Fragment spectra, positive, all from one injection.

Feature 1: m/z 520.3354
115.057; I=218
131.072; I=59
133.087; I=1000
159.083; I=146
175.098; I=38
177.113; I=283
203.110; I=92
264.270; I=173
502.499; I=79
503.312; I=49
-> [M+NH4]+ of C22H46O12, probably undecaethylene glycol, OCCOCCOCCOCCOCCOCCOCCOCCOCCOCCOCCO. Likely class: Organooxygen compounds. RT = 2.5 min.
Structure candidates for C22H46O12 [M+NH4]+, most likely first: undecaethylene glycol, OCCOCCOCCOCCOCCOCCOCCOCCOCCOCCOCCO: 80% | not listed: 20%

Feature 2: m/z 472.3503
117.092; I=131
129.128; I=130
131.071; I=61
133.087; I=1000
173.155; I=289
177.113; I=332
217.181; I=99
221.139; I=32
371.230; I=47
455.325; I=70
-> Main product ions: 177.113 C8H17O4+, 173.155 C10H21O2+, 133.087 C6H13O3+, 117.092 C6H13O2+. [M+NH4]+ of C22H46O9; best candidate, uncertain: CCCCCCOCCOCCOCCOCCOCCOCCOCCOCCO. Likely class: Organooxygen compounds. RT = 3.5 min.
Structure candidates for C22H46O9 [M+NH4]+, most likely first: CCCCCCOCCOCCOCCOCCOCCOCCOCCOCCO: 66% | CCC(C)CCOCCOCCOCCOCCOCCOCCOCCOCCO: 8% | not listed: 26%

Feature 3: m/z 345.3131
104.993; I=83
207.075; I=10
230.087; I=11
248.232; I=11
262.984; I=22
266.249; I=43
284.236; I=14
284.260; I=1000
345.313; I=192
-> Ion formula probably C19H41N2O3+. RT = 3.6 min.
Structure candidates for C19H40N2O3 [M+H]+, most likely first: C[N+](C)([O-])CCCNC(=O)CCCCCCCCCCCCCO (in silico): 13% | not listed: 87%

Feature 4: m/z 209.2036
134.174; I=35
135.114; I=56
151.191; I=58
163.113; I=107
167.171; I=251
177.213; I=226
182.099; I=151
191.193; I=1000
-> Neutral losses: H2O to 191.193. RT = 3.4 min

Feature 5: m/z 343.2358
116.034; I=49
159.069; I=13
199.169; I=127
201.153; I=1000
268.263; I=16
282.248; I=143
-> Formula candidates: C16H31N4O4+ (score 0.42, explains 77%). RT = 2.9 min

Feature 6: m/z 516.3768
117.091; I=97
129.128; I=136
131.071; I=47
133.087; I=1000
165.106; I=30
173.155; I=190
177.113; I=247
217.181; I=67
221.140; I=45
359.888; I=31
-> [M+NH4]+ of C24H50O10; best candidate, uncertain: CCCCCCOCCOCCOCCOCCOCCOCCOCCOCCOCCO. Likely class: Organooxygen compounds. RT = 3.4 min.
Structure candidates for C24H50O10 [M+NH4]+, most likely first: CCCCCCOCCOCCOCCOCCOCCOCCOCCOCCOCCO: 62% | CCC(C)CCOCCOCCOCCOCCOCCOCCOCCOCCOCCO (in silico): 3% | not listed: 35%

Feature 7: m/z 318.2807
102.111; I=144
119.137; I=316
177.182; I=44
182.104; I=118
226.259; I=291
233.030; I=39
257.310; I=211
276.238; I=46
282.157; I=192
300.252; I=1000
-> Ion formula probably C21H36NO+. A better scan would help confirm this. Some main peaks are unassigned, so the spectrum may be mixed. RT = 3.6 min

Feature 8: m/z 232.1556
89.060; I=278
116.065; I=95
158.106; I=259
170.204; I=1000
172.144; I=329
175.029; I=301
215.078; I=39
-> Ion formula probably C11H22NO4+. Some main peaks are unassigned, so the spectrum may be mixed. RT = 3.1 min

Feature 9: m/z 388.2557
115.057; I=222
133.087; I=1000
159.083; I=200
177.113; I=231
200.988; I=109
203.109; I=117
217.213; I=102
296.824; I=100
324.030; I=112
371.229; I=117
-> Neutral losses: NH3 to 371.229. Peaks explained: 371.229 C16H35O9+, 177.113 C8H17O4+, 133.087 C6H13O3+. [M+NH4]+ of C16H34O9, probably Octaethylene glycol, OCCOCCOCCOCCOCCOCCOCCOCCO. RT = 2.7 min.
Structure candidates for C16H34O9 [M+NH4]+, most likely first: Octaethylene glycol, OCCOCCOCCOCCOCCOCCOCCOCCO: 77% | not listed: 23%

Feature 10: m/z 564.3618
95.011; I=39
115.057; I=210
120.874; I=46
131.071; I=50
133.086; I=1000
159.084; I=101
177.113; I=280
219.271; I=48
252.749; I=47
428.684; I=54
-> [M+NH4]+ of C24H50O13, probably dodecaethylene glycol, OCCOCCOCCOCCOCCOCCOCCOCCOCCOCCOCCOCCO. Likely class: Organooxygen compounds. RT = 2.5 min.
Structure candidates for C24H50O13 [M+NH4]+, most likely first: dodecaethylene glycol, OCCOCCOCCOCCOCCOCCOCCOCCOCCOCCOCCOCCO: 74% | not listed: 26%

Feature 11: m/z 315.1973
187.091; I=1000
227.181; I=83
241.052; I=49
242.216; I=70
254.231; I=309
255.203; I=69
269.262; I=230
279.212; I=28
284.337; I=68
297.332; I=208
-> Ion formula probably C20H27O3+. A better scan would help confirm this. Some main peaks are unassigned, so the spectrum may be mixed. RT = 3.8 min

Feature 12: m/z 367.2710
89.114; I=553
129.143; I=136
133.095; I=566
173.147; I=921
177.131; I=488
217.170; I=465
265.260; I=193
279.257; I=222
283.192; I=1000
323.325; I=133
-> Ion formula C18H39O7+; adduct and structure open. A better scan would help confirm this. Some main peaks are unassigned, so the spectrum may be mixed. RT = 3.6 min

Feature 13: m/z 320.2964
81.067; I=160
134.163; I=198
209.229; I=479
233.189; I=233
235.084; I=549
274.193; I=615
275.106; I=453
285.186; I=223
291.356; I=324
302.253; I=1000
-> Ion formula probably C21H38NO+. A better scan would help confirm this. Some main peaks are unassigned, so the spectrum may be mixed. RT = 3.5 min

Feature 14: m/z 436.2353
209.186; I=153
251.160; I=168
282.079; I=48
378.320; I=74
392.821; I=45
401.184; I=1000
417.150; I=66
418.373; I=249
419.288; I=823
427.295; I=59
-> Ion formula C23H34NO7+; adduct and structure open. A better scan would help confirm this. Some main peaks are unassigned, so the spectrum may be mixed. RT = 3.0 min

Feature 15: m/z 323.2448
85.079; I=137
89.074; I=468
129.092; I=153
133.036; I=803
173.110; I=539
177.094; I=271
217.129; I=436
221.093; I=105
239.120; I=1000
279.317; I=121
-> Ion formula C16H35O6+; adduct and structure open. A better scan would help confirm this. Some main peaks are unassigned, so the spectrum may be mixed. RT = 3.6 min

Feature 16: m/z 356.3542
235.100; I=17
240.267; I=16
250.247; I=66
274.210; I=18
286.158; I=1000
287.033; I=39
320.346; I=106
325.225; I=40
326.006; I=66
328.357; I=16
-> Ion formula probably C22H46NO2+. Some main peaks are unassigned, so the spectrum may be mixed. RT = 3.4 min

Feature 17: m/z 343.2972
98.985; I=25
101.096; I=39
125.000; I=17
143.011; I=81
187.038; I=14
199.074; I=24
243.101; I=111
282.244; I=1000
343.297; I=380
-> Ion formula probably C19H39N2O3+. RT = 3.7 min.
Structure candidates for C19H38N2O3 [M+H]+, most likely first: Lauramidopropyl betaine, CCCCCCCCCCCC(=O)NCCC[N+](C)(C)CC(=O)[O-]: 10% | not listed: 90%

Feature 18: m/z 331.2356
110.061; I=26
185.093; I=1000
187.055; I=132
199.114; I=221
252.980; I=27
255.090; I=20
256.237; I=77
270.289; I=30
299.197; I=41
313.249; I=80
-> Formula candidates: C15H31N4O4+ (score 0.09, explains 31%). RT = 2.7 min

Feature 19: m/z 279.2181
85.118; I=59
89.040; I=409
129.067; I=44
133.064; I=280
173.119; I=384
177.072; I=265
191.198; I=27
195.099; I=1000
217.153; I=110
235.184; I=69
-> Ion formula C14H31O5+; adduct and structure open. A better scan would help confirm this. Some main peaks are unassigned, so the spectrum may be mixed. RT = 3.7 min

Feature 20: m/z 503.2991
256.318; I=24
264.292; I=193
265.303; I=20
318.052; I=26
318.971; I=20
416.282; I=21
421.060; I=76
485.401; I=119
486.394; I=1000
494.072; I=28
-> Ion formula probably C24H43N2O9+. Another ion of the same compound would help confirm this. Some main peaks are unassigned, so the spectrum may be mixed. RT = 3.6 min

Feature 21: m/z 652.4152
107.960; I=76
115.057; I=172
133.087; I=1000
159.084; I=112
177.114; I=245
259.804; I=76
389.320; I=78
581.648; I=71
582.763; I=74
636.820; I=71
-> Peaks explained: 177.114 C8H17O4+, 133.087 C6H13O3+. [M+NH4]+ of C28H58O15, probably HO-PEG14-OH, OCCOCCOCCOCCOCCOCCOCCOCCOCCOCCOCCOCCOCCOCCO. RT = 2.6 min.
Structure candidates for C28H58O15 [M+NH4]+, most likely first: HO-PEG14-OH, OCCOCCOCCOCCOCCOCCOCCOCCOCCOCCOCCOCCOCCOCCO: 77% | not listed: 23%

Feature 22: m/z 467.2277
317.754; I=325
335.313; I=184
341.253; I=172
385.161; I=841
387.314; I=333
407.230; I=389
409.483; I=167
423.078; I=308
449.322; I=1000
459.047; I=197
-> Ion formula probably C22H36NaO9+. Another ion of the same compound would help confirm this. Some main peaks are unassigned, so the spectrum may be mixed. RT = 3.6 min

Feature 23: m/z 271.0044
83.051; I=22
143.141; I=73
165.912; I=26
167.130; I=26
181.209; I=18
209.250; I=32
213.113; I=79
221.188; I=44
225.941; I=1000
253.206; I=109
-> Reads as inorganic or metal-containing ion. A better scan would help confirm this. RT = 3.8 min

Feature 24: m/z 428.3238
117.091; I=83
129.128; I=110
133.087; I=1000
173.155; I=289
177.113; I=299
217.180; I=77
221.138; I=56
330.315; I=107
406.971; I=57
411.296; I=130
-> Main product ions: 411.296 C20H43O8+, 177.113 C8H17O4+, 173.155 C10H21O2+, 133.087 C6H13O3+. [M+NH4]+ of C20H42O8; best candidate, uncertain: CCCCCCOCCOCCOCCOCCOCCOCCOCCO. Likely class: Organooxygen compounds. RT = 3.5 min.
Structure candidates for C20H42O8 [M+NH4]+, most likely first: CCCCCCOCCOCCOCCOCCOCCOCCOCCO: 50% | CCC(C)CCOCCOCCOCCOCCOCCOCCOCCO: 10% | CC(C)(C)CCOCCOCCOCCOCCOCCOCCOCCO: 6% | CCCC(C)COCCOCCOCCOCCOCCOCCOCCO: 3% | not listed: 31%

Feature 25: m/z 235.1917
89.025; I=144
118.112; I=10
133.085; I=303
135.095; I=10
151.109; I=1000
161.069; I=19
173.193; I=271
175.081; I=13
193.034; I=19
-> Ion formula probably C12H27O4+. A better scan would help confirm this. Some main peaks are unassigned, so the spectrum may be mixed. RT = 3.8 min

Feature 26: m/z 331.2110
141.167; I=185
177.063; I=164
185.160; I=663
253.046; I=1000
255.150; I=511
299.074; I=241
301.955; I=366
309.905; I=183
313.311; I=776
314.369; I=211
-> Ion formula probably C15H32NaO6+. Another ion of the same compound would help confirm this. Some main peaks are unassigned, so the spectrum may be mixed. RT = 3.0 min

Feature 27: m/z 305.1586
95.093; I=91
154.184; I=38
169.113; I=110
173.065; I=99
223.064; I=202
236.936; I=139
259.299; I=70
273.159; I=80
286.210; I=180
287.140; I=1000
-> Ion formula C12H26NaO7+; adduct and structure open. Another ion of the same compound would help confirm this. Some main peaks are unassigned, so the spectrum may be mixed. RT = 2.7 min

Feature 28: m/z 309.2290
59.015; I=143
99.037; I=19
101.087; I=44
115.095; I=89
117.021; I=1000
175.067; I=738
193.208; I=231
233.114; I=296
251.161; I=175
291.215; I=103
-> Ion formula C15H33O6+; adduct and structure open. A better scan would help confirm this. Some main peaks are unassigned, so the spectrum may be mixed. RT = 2.9 min

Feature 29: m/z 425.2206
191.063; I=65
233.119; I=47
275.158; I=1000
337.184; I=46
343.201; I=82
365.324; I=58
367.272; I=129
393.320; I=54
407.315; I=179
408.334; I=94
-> Ion formula C23H29N4O4+; adduct and structure open. A better scan would help confirm this. Some main peaks are unassigned, so the spectrum may be mixed. RT = 3.2 min

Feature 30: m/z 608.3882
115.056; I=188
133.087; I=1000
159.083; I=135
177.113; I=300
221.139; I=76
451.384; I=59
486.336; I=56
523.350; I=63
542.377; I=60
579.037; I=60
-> [M+NH4]+ of C26H54O14, probably HO-PEG13-OH, OCCOCCOCCOCCOCCOCCOCCOCCOCCOCCOCCOCCOCCO. A better scan would help confirm this. RT = 2.6 min.
Structure candidates for C26H54O14 [M+NH4]+, most likely first: HO-PEG13-OH, OCCOCCOCCOCCOCCOCCOCCOCCOCCOCCOCCOCCOCCO: 73% | not listed: 27%

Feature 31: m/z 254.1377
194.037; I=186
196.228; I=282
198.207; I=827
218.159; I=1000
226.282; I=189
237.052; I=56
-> Ion formula probably C11H21NNaO4+. Another ion of the same compound would help confirm this. Some main peaks are unassigned, so the spectrum may be mixed. RT = 3.1 min

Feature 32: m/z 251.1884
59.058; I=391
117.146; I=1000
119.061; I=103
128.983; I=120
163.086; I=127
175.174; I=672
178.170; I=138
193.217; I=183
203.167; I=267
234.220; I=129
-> Small ions: 119.061 C7H7N2+. RT = 2.9 min

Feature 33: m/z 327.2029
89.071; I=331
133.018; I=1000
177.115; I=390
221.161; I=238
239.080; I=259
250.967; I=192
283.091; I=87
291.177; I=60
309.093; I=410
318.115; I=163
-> Ion formula C14H31O8+; adduct and structure open. A better scan would help confirm this. Some main peaks are unassigned, so the spectrum may be mixed. RT = 2.5 min

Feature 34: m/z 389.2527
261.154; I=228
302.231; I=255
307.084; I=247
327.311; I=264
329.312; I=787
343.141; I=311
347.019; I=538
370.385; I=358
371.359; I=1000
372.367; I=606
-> Ion formula C18H38NaO7+; adduct and structure open. Another ion of the same compound would help confirm this. Some main peaks are unassigned, so the spectrum may be mixed. RT = 3.1 min

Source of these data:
Organism or sample type: Homo sapiens
Mass spectrometer: LTQ Orbitrap Velos
Sample: time: 48 h; material: cells; strain: HEK293T; treatment: viral protein N plasmid
Project: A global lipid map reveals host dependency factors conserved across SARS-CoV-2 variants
